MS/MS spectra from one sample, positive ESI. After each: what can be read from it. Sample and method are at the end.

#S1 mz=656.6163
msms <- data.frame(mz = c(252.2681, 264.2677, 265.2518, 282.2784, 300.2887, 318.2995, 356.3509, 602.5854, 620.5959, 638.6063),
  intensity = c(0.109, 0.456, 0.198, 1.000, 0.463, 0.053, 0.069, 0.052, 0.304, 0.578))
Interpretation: A weak lead: Cer 40:0;O4, C40H81NO5, [M+H]+. (p = 0.55). Retention time: 24.1 min.
Annotated peaks: m/z 638.6063 C40H80NO4+ (H2O lost); m/z 620.5959 C40H78NO3+ (2 H2O lost); m/z 602.5854 C40H76NO2+ (3 H2O lost); m/z 356.3509 C22H46NO2+; m/z 318.2995 C18H40NO3+; m/z 300.2887 C18H38NO2+; m/z 282.2784 C18H36NO+; m/z 265.2518 C18H33O+; m/z 264.2677 C18H34N+; m/z 252.2681 C17H34N+

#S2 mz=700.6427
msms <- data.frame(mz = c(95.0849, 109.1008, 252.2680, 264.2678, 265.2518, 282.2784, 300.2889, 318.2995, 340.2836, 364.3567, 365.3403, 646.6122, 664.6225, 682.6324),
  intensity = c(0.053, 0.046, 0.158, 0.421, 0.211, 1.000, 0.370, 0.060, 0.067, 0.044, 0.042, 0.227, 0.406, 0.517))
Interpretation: Likely formula C42H85NO6 ([M+H]+, ion C42H86NO6+). (p = 0.97). Retention time: 24.2 min.
Annotated peaks: m/z 682.6324 C42H84NO5+ (H2O lost); m/z 664.6225 C42H82NO4+ (2 H2O lost); m/z 646.6122 C42H80NO3+ (3 H2O lost); m/z 365.3403 C24H45O2+; m/z 364.3567 C24H46NO+; m/z 340.2836 C20H38NO3+; m/z 318.2995 C18H40NO3+; m/z 300.2889 C18H38NO2+; m/z 282.2784 C18H36NO+; m/z 265.2518 C18H33O+; m/z 264.2678 C18H34N+; m/z 252.2680 C17H34N+; m/z 109.1008 C8H13+; m/z 95.0849 C7H11+

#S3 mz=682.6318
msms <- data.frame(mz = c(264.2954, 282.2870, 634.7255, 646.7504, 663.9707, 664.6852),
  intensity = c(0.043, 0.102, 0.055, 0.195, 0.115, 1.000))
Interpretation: The ion is C42H84NO5+. A better scan would help confirm this. Much of the strong signal is not assigned to this ion. Retention time: 24.2 min.

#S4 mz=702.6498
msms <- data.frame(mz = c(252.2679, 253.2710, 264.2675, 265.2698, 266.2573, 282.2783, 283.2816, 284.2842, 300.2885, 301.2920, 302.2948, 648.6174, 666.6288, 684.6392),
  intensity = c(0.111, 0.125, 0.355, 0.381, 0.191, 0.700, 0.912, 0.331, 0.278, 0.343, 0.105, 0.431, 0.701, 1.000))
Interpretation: Tentative composition C42H86NO6+. The selected precursor is its M+2 isotope peak. Retention time: 24.2 min.

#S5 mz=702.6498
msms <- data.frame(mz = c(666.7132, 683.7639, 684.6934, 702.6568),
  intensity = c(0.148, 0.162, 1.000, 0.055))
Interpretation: Tentative composition C42H86NO6+. The selected precursor is its M+2 isotope peak. Retention time: 24.2 min.

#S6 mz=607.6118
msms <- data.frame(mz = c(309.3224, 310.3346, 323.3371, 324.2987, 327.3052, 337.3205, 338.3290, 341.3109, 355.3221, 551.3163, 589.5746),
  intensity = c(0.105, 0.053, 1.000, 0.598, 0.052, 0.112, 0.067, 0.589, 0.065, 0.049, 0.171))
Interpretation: The ion is C39H79N2O2+. A better scan would help confirm this. Much of the strong signal is not assigned to this ion. Retention time: 24.2 min.

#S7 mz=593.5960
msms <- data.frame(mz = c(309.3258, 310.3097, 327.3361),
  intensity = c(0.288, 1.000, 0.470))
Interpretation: Likely CCCCCCCCCCCCCCCCCC(=O)NCCNC(=O)CCCCCCCCCCCCCCCCC or a close isomer (C38H76N2O2, [M+H]+). Likely class: Fatty Acyls. (p = 0.75). Retention time: 24.2 min.
Candidates for C38H76N2O2 [M+H]+, with the chance of each: 75% CCCCCCCCCCCCCCCCCC(=O)NCCNC(=O)CCCCCCCCCCCCCCCCC; 25% other
Annotated peaks: m/z 327.3361 C20H43N2O+; m/z 310.3097 C20H40NO+; m/z 309.3258 C20H41N2+

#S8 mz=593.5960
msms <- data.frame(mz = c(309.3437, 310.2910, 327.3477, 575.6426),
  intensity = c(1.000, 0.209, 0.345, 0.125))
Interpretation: The ion is C38H77N2O2+. A better scan would help confirm this. Much of the strong signal is not assigned to this ion. Retention time: 24.2 min.

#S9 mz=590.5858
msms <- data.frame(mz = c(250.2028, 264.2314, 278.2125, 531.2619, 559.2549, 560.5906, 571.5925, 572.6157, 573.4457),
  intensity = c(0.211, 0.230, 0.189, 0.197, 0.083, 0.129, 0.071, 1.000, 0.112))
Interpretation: The ion is C39H76NO2+. A better scan would help confirm this. Much of the strong signal is not assigned to this ion. Retention time: 24.2 min.

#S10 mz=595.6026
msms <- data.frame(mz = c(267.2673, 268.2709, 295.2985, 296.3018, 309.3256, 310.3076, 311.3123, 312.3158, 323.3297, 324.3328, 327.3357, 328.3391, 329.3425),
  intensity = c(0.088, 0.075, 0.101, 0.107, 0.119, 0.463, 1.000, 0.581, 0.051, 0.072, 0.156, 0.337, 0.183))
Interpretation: Tentative composition C38H77N2O2+. The selected precursor is its M+2 isotope peak. Retention time: 24.3 min.

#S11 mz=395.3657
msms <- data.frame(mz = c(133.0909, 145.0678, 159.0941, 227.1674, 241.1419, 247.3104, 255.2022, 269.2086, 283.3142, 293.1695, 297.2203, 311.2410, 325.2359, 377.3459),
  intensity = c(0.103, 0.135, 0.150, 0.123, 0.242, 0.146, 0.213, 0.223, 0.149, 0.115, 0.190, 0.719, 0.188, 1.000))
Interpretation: Tentative composition C29H47+. A better scan would help confirm this. Much of the strong signal is not assigned to this ion. Retention time: 24.3 min.

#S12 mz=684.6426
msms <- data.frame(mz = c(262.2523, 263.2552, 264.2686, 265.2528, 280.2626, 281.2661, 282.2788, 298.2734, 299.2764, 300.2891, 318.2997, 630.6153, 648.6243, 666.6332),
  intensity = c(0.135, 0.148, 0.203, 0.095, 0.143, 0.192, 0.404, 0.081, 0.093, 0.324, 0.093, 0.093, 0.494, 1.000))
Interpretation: Precursor loses H2O to 666.6332, 2 H2O to 648.6243. Retention time: 24.3 min.

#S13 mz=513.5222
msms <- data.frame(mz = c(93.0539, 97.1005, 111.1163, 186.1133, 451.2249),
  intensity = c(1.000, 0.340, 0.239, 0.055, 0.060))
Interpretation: A weak lead: MG O-30:0, C33H68O3, [M+H]+. (p = 0.60). Retention time: 24.3 min.
Annotated peaks: m/z 111.1163 C8H15+; m/z 97.1005 C7H13+; m/z 93.0539 C3H9O3+

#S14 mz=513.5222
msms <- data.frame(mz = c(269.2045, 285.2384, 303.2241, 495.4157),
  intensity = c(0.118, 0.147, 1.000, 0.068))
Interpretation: The ion is C33H69O3+. A better scan would help confirm this. Much of the strong signal is not assigned to this ion. Retention time: 24.3 min.

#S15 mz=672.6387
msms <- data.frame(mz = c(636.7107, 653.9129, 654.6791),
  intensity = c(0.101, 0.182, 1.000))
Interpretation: Tentative composition C41H84NO5+. The selected precursor is its M+2 isotope peak. Retention time: 24.3 min.

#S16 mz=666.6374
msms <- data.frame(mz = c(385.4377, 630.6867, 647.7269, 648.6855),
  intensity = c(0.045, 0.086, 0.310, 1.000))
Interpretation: Tentative composition C42H84NO4+. A better scan would help confirm this. Much of the strong signal is not assigned to this ion. Retention time: 24.3 min.

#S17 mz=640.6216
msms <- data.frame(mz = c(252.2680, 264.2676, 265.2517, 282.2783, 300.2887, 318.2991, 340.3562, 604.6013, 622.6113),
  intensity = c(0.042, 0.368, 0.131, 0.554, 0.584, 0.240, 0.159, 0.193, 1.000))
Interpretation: Likely the lipid Cer 40:0;O3 (C40H81NO4, [M+H]+). (p = 0.77). Retention time: 24.4 min.
Annotated peaks: m/z 622.6113 C40H80NO3+ (H2O lost); m/z 604.6013 C40H78NO2+ (2 H2O lost); m/z 340.3562 C22H46NO+; m/z 318.2991 C18H40NO3+; m/z 300.2887 C18H38NO2+; m/z 282.2783 C18H36NO+; m/z 265.2517 C18H33O+; m/z 264.2676 C18H34N+; m/z 252.2680 C17H34N+

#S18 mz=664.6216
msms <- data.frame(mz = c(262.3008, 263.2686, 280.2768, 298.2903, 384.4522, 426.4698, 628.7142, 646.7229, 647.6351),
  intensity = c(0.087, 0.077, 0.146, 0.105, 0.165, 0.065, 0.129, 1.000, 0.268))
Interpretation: The ion is C42H82NO4+. A better scan would help confirm this. Much of the strong signal is not assigned to this ion. Retention time: 24.4 min.

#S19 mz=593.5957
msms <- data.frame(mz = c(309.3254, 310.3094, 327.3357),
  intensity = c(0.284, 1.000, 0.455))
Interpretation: Likely CCCCCCCCCCCCCCCCCC(=O)NCCNC(=O)CCCCCCCCCCCCCCCCC or a close isomer (C38H76N2O2, [M+H]+). Likely class: Fatty Acyls. (p = 0.75). Retention time: 24.4 min.
Candidates for C38H76N2O2 [M+H]+, with the chance of each: 75% CCCCCCCCCCCCCCCCCC(=O)NCCNC(=O)CCCCCCCCCCCCCCCCC; 25% other
Annotated peaks: m/z 327.3357 C20H43N2O+; m/z 310.3094 C20H40NO+; m/z 309.3254 C20H41N2+

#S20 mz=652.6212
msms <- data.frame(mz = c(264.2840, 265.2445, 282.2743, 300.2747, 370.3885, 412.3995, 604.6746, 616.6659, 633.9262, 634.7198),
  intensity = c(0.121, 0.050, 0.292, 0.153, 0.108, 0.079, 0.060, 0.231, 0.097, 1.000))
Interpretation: Tentative composition C41H82NO4+. Much of the strong signal is not assigned to this ion. Retention time: 24.4 min.

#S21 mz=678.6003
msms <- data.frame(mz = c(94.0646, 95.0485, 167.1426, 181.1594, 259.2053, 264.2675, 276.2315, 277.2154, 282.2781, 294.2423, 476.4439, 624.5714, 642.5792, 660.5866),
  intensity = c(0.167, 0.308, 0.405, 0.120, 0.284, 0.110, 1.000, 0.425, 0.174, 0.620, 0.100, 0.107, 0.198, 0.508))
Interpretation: Likely formula C42H79NO5 ([M+H]+, ion C42H80NO5+). (p = 0.77). Retention time: 24.4 min.
Annotated peaks: m/z 642.5792 C42H76NO3+ (2 H2O lost); m/z 624.5714 C42H74NO2+ (3 H2O lost); m/z 476.4439 C31H58NO2+; m/z 294.2423 C18H32NO2+; m/z 282.2781 C18H36NO+; m/z 277.2154 C18H29O2+; m/z 276.2315 C18H30NO+; m/z 264.2675 C18H34N+; m/z 259.2053 C18H27O+; m/z 167.1426 C11H19O+; m/z 95.0485 C6H7O+; m/z 94.0646 C6H8N+

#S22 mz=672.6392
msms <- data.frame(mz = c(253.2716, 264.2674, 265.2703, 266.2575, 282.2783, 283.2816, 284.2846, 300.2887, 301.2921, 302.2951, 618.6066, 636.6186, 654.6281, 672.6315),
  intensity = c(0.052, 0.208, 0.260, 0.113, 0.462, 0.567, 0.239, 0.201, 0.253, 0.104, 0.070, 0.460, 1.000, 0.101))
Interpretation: Tentative composition C41H84NO5+. The selected precursor is its M+2 isotope peak. Retention time: 24.5 min.

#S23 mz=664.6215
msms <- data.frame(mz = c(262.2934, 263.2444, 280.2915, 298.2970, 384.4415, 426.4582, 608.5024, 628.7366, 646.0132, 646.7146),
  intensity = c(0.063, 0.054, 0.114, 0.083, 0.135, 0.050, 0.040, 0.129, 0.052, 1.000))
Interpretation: The ion is C42H82NO4+. A better scan would help confirm this. Much of the strong signal is not assigned to this ion. Retention time: 24.5 min.

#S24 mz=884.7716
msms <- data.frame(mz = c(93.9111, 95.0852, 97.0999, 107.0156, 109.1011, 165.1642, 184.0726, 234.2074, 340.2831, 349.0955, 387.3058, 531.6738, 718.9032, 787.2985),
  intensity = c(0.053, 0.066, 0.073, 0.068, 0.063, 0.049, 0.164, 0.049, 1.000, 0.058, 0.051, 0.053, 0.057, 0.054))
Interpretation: Fragments with one fitting formula: 109.1011 C8H13+, 95.0852 C7H11+. Retention time: 24.5 min.

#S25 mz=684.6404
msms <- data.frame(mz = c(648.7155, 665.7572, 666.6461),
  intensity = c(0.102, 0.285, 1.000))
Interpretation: Likely inorganic or metal-containing ion. (p = 0.80). Retention time: 24.6 min.

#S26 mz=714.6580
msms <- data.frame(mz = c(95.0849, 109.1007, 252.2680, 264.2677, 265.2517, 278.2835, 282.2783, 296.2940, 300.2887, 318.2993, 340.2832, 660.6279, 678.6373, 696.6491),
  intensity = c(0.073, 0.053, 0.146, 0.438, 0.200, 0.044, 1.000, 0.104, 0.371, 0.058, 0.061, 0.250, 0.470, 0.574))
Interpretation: A weak lead: Cer 43:0;O5, C43H87NO6, [M+H]+. (p = 0.59). Retention time: 24.7 min.
Annotated peaks: m/z 696.6491 C43H86NO5+ (H2O lost); m/z 678.6373 C43H84NO4+ (2 H2O lost); m/z 660.6279 C43H82NO3+ (3 H2O lost); m/z 340.2832 C20H38NO3+; m/z 318.2993 C18H40NO3+; m/z 300.2887 C18H38NO2+; m/z 296.2940 C19H38NO+; m/z 282.2783 C18H36NO+; m/z 278.2835 C19H36N+; m/z 265.2517 C18H33O+; m/z 264.2677 C18H34N+; m/z 252.2680 C17H34N+; m/z 109.1007 C8H13+; m/z 95.0849 C7H11+

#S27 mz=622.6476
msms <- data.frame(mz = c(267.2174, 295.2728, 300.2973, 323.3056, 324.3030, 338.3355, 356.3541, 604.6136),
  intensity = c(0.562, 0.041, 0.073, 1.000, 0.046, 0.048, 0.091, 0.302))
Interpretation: Tentative composition C41H84NO2+. A better scan would help confirm this. Retention time: 24.7 min.

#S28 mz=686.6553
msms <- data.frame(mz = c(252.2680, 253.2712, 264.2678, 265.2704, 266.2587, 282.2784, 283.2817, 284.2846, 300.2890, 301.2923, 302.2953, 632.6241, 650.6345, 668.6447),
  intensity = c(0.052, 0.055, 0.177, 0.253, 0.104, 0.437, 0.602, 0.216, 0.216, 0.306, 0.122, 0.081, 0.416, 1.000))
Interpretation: Tentative composition C42H86NO5+. The selected precursor is its M+2 isotope peak. Retention time: 24.7 min.

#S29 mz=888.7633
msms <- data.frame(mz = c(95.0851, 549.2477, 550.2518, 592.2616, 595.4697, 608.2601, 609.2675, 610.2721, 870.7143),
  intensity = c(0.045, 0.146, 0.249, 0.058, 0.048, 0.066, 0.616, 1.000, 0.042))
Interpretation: Tentative composition C55H102NO7+. Much of the strong signal is not assigned to this ion. Retention time: 24.7 min.

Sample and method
Source given for the study: soil microbial community
MS platform: LTQ Orbitrap Velos Pro
Preparation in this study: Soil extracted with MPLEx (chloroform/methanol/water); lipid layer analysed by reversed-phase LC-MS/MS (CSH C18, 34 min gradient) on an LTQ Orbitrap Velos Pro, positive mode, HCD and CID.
Treatment: dry soil, no rewetting
Material: arid grassland soil
Method: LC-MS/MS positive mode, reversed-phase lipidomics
Time: 0 min after wet-up
Data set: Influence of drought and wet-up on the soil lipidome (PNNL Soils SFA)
